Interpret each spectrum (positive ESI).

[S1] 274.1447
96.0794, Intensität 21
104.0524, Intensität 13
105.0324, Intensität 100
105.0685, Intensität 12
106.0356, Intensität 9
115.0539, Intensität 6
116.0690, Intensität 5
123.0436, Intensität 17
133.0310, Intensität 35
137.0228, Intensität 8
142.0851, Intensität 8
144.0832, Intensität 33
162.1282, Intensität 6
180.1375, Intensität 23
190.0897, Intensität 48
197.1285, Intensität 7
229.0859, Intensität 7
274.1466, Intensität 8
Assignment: Ion formula probably C16H20NO3+. This scan alone may not settle the call. RT 7.9 min.

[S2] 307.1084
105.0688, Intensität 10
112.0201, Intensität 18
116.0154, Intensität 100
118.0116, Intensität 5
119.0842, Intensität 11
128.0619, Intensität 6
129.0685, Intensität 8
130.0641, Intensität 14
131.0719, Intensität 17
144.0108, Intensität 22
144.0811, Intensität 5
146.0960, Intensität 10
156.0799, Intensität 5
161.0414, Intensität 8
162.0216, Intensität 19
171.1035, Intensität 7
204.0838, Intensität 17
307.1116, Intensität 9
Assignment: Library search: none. Tentative formulas, best first: C15H19N2O3S+ 0.58. Top candidate: [M+H]+ of C15H18N2O3S. If C15H19N2O3S+: peaks explained: 204.0838 C12H14NS+, 162.0216 C5H8NO3S+, 161.0414 C10H9S+, 156.0799 C11H10N+, 146.0960 C10H12N+, 144.0811 C10H10N+, 144.0108 C5H6NO2S+, 130.0641 C9H8N+, 129.0685 C10H9+, 119.0842 C9H11+, 116.0154 C4H6NOS+, 112.0201 C5H6NS+, 105.0688 C8H9+. RT 7.9 min.

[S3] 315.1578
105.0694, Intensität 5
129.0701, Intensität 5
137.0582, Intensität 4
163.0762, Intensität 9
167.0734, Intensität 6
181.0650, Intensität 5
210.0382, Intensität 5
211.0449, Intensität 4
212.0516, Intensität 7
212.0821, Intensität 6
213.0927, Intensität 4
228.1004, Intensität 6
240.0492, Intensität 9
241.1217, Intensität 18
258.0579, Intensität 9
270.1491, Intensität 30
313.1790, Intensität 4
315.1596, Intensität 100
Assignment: Ion formula probably C19H23O4+. RT 8.2 min.

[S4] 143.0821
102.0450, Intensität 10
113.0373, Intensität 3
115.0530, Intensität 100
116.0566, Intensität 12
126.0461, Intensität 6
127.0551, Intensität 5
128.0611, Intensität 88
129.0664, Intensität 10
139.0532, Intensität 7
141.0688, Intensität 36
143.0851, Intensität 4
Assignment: Ion formula probably C6H11N2O2+. Some main peaks are unassigned, so the spectrum may be mixed. RT 8.4 min.

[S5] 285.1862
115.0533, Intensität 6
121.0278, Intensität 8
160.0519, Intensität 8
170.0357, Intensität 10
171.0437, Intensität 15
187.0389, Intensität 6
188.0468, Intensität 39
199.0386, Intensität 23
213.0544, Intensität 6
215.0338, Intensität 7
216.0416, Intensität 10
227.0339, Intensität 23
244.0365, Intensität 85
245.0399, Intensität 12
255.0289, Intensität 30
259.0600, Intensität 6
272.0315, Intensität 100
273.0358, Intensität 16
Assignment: Likely metal adduct ion. (p = 0.69). RT 8.3 min.

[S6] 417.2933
95.0841, Intensität 13 "C7H11+"
97.0993, Intensität 8 "C7H13+"
104.0330, Intensität 73 "C3H6NO3+"
109.1001, Intensität 61 "C8H13+"
121.1004, Intensität 9 "C9H13+"
133.1004, Intensität 21 "C10H13+"
280.2639, Intensität 13 "C18H34NO+"
292.2635, Intensität 61 "C19H34NO+"
293.2655, Intensität 15
294.2780, Intensität 24 "C19H36NO+"
310.2738, Intensität 100 "C19H36NO2+"
311.2769, Intensität 25
320.2585, Intensität 9 "C20H34NO2+ loss of CH7NO4"
328.2845, Intensität 10 "C19H38NO3+ loss of C2H3NO3"
338.2690, Intensität 19 "C20H36NO3+ loss of CH5NO3"
356.2795, Intensität 94 "C20H38NO4+ loss of CH3NO2"
357.2827, Intensität 21
417.2952, Intensität 16 "C21H41N2O6+ precursor"
Assignment: C21H41N2O6+; most likely C21H40N2O6 as [M+H]+. No structure assigned. (p = 0.78). RT 8.2 min.

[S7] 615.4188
102.0661, Intensität 13 "C3H8N3O+"
133.0851, Intensität 20
135.0908, Intensität 88 "C8H11N2+"
199.1802, Intensität 57 "C11H23N2O+"
227.1751, Intensität 100 "C12H23N2O2+"
248.1756, Intensität 86 "C14H22N3O+"
276.1705, Intensität 96
277.1734, Intensität 13
295.2374, Intensität 13
340.2592, Intensität 44
344.2328, Intensität 18 "C20H30N3O2+"
389.2543, Intensität 78 "C21H33N4O3+"
390.2573, Intensität 17
453.3430, Intensität 15
474.3432, Intensität 18
502.3381, Intensität 47
587.4271, Intensität 20 "C32H55N6O4+ loss of CO"
615.4221, Intensität 28 "C33H55N6O5+ precursor"
Assignment: Likely GameXPeptide F, CC(C)CC1NC(=O)C(Cc2ccc(N)cc2)NC(=O)C(CC(C)C)NC(=O)C(CC(C)C)NC(=O)C(CC(C)C)NC1=O or a close isomer (C33H54N6O5, [M+H]+). Class: Carboxylic acids and derivatives. (p = 0.73). RT 8.5 min.
Structure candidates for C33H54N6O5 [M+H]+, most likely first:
- GameXPeptide F, CC(C)CC1NC(=O)C(Cc2ccc(N)cc2)NC(=O)C(CC(C)C)NC(=O)C(CC(C)C)NC(=O)C(CC(C)C)NC1=O (0.73)
- other (0.27)

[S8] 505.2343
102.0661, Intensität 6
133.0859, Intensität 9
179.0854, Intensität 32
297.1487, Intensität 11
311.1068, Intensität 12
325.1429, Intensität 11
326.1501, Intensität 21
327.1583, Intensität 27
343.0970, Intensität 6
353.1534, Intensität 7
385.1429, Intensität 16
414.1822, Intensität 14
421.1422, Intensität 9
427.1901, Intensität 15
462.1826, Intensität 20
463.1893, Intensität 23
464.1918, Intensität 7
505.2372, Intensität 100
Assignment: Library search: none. Tentative formulas, best first: C34H33O4+ 0.13. Precursor loses C3H6 to 463.1893, C6H6 to 427.1901. RT 8.4 min.

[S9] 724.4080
102.0659, Intensität 37
117.0899, Intensität 27 "C6H13O2+"
124.0798, Intensität 43
133.0854, Intensität 100 "C6H13O3+"
144.0760, Intensität 14
146.0932, Intensität 34
155.0987, Intensität 26
166.0897, Intensität 17
168.1069, Intensität 18
177.1122, Intensität 50 "C8H17O4+"
188.1027, Intensität 10
190.1208, Intensität 14 "C12H16NO+"
199.1248, Intensität 16
221.1384, Intensität 31 "C10H21O5+"
232.1296, Intensität 10
243.1512, Intensität 11
265.1640, Intensität 10 "C12H25O6+"
428.1680, Intensität 12
Assignment: Ion formula probably C34H62NO15+. (p = 0.50). RT 8.2 min.

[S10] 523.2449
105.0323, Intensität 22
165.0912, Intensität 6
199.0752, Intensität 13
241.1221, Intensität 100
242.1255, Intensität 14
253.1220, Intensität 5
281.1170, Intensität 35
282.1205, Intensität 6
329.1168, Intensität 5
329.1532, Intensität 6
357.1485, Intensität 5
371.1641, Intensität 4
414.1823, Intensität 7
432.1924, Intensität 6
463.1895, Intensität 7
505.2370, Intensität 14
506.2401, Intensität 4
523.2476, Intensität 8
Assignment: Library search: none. Tentative formulas, best first: C34H35O5+ 0.60; C26H39N2O7S+ 0.17; C22H39N2O12+ 0.16. If C34H35O5+: main product ions: 505.2370 C34H33O4+, 463.1895 C31H27O4+, 371.1641 C25H23O3+, 357.1485 C24H21O3+, 329.1532 C23H21O2+, 329.1168 C22H17O3+, 281.1170 C18H17O3+, 253.1220 C17H17O2+, 241.1221 C16H17O2+, 199.0752 C13H11O2+, 165.0912 C10H13O2+, 105.0323 C7H5O+. Precursor loses H2O to 505.2370. RT 8.4 min.

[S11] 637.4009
99.0791, Intensität 8 "C6H11O+"
102.0663, Intensität 54 "C3H8N3O+"
113.0587, Intensität 5 "C6H9O2+"
115.0742, Intensität 6 "C6H11O2+"
117.0902, Intensität 9 "C6H13O2+"
124.0799, Intensität 45
131.0699, Intensität 5 "C6H11O3+"
133.0851, Intensität 100
134.0885, Intensität 5
144.0763, Intensität 14
146.0933, Intensität 21
155.0986, Intensität 11
166.0903, Intensität 11
168.1060, Intensität 7
177.1120, Intensität 34
188.1029, Intensität 9
221.1379, Intensität 8
637.4044, Intensität 65 "C33H54N6NaO5+ precursor"
Assignment: [M+Na]+ of C33H54N6O5; a weak lead is GameXPeptide F, CC(C)CC1NC(=O)C(Cc2ccc(N)cc2)NC(=O)C(CC(C)C)NC(=O)C(CC(C)C)NC(=O)C(CC(C)C)NC1=O or something close to it. Another ion of the same compound would help confirm this. (p = 0.66). RT 8.5 min.

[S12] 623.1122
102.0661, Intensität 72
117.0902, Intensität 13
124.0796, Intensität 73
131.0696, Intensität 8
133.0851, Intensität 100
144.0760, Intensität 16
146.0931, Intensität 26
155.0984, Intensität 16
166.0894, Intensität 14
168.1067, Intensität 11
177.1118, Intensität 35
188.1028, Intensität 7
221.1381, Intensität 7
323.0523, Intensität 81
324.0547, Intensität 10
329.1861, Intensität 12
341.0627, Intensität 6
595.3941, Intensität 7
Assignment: Composition C32H24NaO12+; not identified further. RT 8.0 min.

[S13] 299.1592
95.0465, Intensität 14
95.0836, Intensität 100 "C7H11+"
97.0628, Intensität 18 "C6H9O+"
97.0997, Intensität 23 "C7H13+"
105.0687, Intensität 19 "C8H9+"
109.1001, Intensität 75 "C8H13+"
135.0894, Intensität 21
141.0662, Intensität 16
155.0839, Intensität 34 "C12H11+"
161.0981, Intensität 17
173.0448, Intensität 15
212.0448, Intensität 18
227.1051, Intensität 15 "C15H15O2+ loss of C4H8O"
233.1895, Intensität 18
238.2527, Intensität 19
242.2466, Intensität 18
280.2641, Intensität 15
297.1843, Intensität 19
Assignment: Ion formula probably C19H23O3+. This scan alone may not settle the call. (p = 0.72). RT 8.5 min.

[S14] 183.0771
115.0533, Intensität 100 "C9H7+ loss of C4H4O"
116.0583, Intensität 9
127.0535, Intensität 27 "C10H7+ loss of C3H4O"
128.0614, Intensität 65
129.0687, Intensität 49 "C10H9+ loss of C3H2O"
130.0726, Intensität 7
139.0537, Intensität 9 "C11H7+ loss of C2H4O"
141.0699, Intensität 12 "C11H9+ loss of C2H2O"
152.0613, Intensität 29
153.0694, Intensität 70 "C12H9+ loss of CH2O"
154.0767, Intensität 36
155.0597, Intensität 31
155.0845, Intensität 78 "C12H11+ loss of CO"
156.0890, Intensität 12
165.0702, Intensität 72 "C13H9+ loss of H2O"
166.0731, Intensität 14
181.0669, Intensität 11
183.0806, Intensität 26 "C13H11O+ precursor"
Assignment: Ion formula probably C13H11O+. This scan alone may not settle the call. (p = 0.81). RT 8.5 min.

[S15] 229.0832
95.0475, Intensität 5 "C6H7O+"
105.0325, Intensität 100 "C7H5O+"
106.0358, Intensität 5
109.0286, Intensität 3
115.0530, Intensität 12 "C9H7+"
116.0597, Intensität 2
117.0687, Intensität 27 "C9H9+"
118.0696, Intensität 2
123.0434, Intensität 11 "C7H7O2+"
128.0622, Intensität 3
129.0699, Intensität 4
137.0225, Intensität 12 "C7H5O3+ loss of C7H8"
141.0699, Intensität 5 "C11H9+ loss of C3H4O3"
143.0849, Intensität 3
153.0701, Intensität 2
155.0848, Intensität 4
165.0699, Intensität 6 "C13H9+ loss of CH2O2 + H2O"
183.0813, Intensität 2
Assignment: Ion formula probably C14H13O3+. This scan alone may not settle the call. (p = 0.80). RT 8.4 min.

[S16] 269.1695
95.0841, Intensität 5 "C7H11+"
97.0994, Intensität 5 "C7H13+"
98.9826, Intensität 3
105.0326, Intensität 100 "C7H5O+"
105.0614, Intensität 3
106.0362, Intensität 7
115.0552, Intensität 3
117.0683, Intensität 3
123.0428, Intensität 22 "C7H7O2+"
135.1153, Intensität 3
137.0235, Intensität 5 "C7H5O3+"
152.0695, Intensität 6
179.0699, Intensität 11
183.0795, Intensität 3
211.0776, Intensität 3
229.0849, Intensität 9
253.0517, Intensität 4
269.1725, Intensität 5 "C15H25O4+ precursor"
Assignment: Ion formula probably C15H25O4+. This scan alone may not settle the call. (p = 0.73). RT 8.0 min.
Structure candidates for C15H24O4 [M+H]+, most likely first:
- bis(tert-butylperoxy)methylbenzene, CC(C)(C)OOC(OOC(C)(C)C)c1ccccc1 (0.09)
- [3-ethoxy-2-(3-methoxy-3-methylbutoxy)phenyl]methanol, CCOc1cccc(CO)c1OCCC(C)(C)OC (0.03)
- other (0.88)

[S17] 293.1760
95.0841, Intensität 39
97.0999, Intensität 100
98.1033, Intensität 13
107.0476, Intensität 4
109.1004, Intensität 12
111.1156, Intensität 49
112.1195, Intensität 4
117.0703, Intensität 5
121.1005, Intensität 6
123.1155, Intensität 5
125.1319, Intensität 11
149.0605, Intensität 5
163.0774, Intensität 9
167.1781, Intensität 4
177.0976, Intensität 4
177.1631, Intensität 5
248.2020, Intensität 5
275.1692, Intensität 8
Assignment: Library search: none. Tentative formulas, best first: C14H29O4S+ 0.64; C17H25O4+ 0.36. Top candidate: [M+H]+ of C14H28O4S. If C14H29O4S+: peaks explained: 275.1692 C14H27O3S+, 177.1631 C13H21+, 167.1781 C12H23+, 163.0774 C7H15O2S+, 125.1319 C9H17+, 123.1155 C9H15+, 121.1005 C9H13+, 117.0703 C9H9+, 111.1156 C8H15+, 109.1004 C8H13+, 97.0999 C7H13+, 95.0841 C7H11+. RT 8.2 min.

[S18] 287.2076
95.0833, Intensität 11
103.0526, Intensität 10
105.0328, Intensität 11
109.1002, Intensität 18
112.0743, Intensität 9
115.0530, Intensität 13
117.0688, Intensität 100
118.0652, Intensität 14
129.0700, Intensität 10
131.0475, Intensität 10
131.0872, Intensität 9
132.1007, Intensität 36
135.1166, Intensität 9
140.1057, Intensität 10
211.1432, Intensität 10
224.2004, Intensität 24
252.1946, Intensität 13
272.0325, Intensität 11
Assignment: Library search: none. Formula: undetermined. Fragments with one fitting formula: 135.1166 C10H15+. RT 8.0 min.

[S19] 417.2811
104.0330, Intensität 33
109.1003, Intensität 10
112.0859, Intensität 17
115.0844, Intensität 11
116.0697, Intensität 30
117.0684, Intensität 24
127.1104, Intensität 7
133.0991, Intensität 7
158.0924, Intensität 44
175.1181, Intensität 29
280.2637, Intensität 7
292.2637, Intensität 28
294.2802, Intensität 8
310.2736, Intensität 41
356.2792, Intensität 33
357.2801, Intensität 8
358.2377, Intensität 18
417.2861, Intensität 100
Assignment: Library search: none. Tentative formulas, best first: C23H37N4O3+ 0.30; C21H42N2O4P+ 0.11. Fragments with one fitting formula: 116.0697 C5H10NO2+, 115.0844 C5H11N2O+, 104.0330 C3H6NO3+. RT 8.3 min.

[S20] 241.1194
103.0528, Intensität 25 "C8H7+"
105.0684, Intensität 22 "C8H9+"
107.0479, Intensität 53 "C7H7O+"
135.0432, Intensität 50 "C8H7O2+"
135.0799, Intensität 17 "C9H11O+"
141.0691, Intensität 19 "C11H9+"
152.0611, Intensität 30
163.0754, Intensität 23 "C10H11O2+ loss of C6H6"
165.0695, Intensität 50 "C13H9+ loss of C3H8O2"
166.0767, Intensität 19
167.0853, Intensität 31 "C13H11+ loss of C3H6O2"
177.0697, Intensität 17 "C14H9+ loss of C2H8O2"
183.0801, Intensität 22 "C13H11O+ loss of C3H6O"
194.0721, Intensität 22
195.0797, Intensität 17 "C14H11O+ loss of C2H6O"
211.0750, Intensität 53 "C14H11O2+ loss of C2H6"
212.0830, Intensität 100
213.0893, Intensität 31
Assignment: Ion formula probably C16H17O2+. May be an in-source fragment. (p = 0.66). RT 8.1 min.

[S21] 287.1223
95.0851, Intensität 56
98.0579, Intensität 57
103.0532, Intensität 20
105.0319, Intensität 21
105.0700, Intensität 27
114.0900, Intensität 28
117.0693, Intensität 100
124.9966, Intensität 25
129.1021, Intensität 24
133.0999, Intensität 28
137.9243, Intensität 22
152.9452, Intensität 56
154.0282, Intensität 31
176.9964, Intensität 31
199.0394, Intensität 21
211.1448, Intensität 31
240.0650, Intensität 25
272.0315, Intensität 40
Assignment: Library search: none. Tentative formulas, best first: C12H19N2O6+ 0.16; C13H23N2OS2+ 0.09. RT 8.1 min.

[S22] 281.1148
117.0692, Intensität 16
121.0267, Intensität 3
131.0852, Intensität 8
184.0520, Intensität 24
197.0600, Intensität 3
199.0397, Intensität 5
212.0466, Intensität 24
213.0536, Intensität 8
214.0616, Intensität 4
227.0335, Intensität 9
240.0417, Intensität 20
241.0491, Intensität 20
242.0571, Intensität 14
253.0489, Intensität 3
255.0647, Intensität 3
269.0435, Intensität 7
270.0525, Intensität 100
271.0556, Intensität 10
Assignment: Likely metal adduct ion. (p = 0.71). RT 8.5 min.

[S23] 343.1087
104.0483, Intensität 10 "C7H6N+"
116.0156, Intensität 100 "C4H6NOS+"
117.0181, Intensität 5
117.0684, Intensität 5 "C9H9+"
141.0688, Intensität 6 "C11H9+"
144.0108, Intensität 24 "C5H6NO2S+"
155.0849, Intensität 28 "C12H11+"
162.0216, Intensität 33 "C5H8NO3S+"
165.0695, Intensität 12
182.0964, Intensität 23 "C13H12N+"
197.0421, Intensität 9 "C13H9S+"
206.0954, Intensität 6 "C15H12N+"
207.1037, Intensität 8
239.0479, Intensität 6 "C10H11N2O3S+"
240.0839, Intensität 32 "C15H14NS+"
241.0865, Intensität 6
315.0820, Intensität 7
343.1118, Intensität 22 "C18H19N2O3S+ precursor"
Assignment: Ion formula probably C18H19N2O3S+. (p = 0.57). RT 8.3 min.

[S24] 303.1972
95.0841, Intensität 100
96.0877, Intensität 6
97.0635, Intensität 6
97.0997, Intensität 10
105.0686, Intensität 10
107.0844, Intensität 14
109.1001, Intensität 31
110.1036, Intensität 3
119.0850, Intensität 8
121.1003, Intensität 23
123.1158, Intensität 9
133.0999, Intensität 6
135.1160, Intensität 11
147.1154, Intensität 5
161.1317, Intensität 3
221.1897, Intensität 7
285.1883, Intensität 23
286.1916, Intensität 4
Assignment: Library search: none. Tentative formulas, best first: C16H31O3S+ 0.89. If C16H31O3S+: fragment formulas: 285.1883 C16H29O2S+, 221.1897 C15H25O+, 147.1154 C11H15+, 135.1160 C10H15+, 133.0999 C10H13+, 123.1158 C9H15+, 121.1003 C9H13+, 119.0850 C9H11+, 109.1001 C8H13+, 107.0844 C8H11+, 105.0686 C8H9+, 97.0997 C7H13+, 97.0635 C6H9O+, 95.0841 C7H11+. Precursor loses H2O to 285.1883. RT 8.3 min.

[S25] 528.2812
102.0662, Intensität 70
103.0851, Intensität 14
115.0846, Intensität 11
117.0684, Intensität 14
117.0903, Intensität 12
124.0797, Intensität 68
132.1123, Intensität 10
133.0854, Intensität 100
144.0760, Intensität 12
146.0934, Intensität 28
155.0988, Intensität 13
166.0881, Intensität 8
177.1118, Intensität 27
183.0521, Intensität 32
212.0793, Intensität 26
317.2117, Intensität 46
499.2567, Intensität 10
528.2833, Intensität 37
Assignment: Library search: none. Formula: undetermined. Fragments with one fitting formula: 132.1123 C5H14N3O+, 115.0846 C5H11N2O+, 103.0851 C4H11N2O+. RT 8.1 min.

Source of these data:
Sample origin: Photorhabdus or Xenorhabdus
Acquired on: impact
Study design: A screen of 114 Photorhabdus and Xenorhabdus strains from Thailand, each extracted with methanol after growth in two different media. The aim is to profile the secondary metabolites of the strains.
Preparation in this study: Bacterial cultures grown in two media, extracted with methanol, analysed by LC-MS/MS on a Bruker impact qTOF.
Extract: methanol
Method: Bruker impact qTOF LC-MS/MS
Material: bacterial culture extract
Data set: PhotoXeno Thai screen
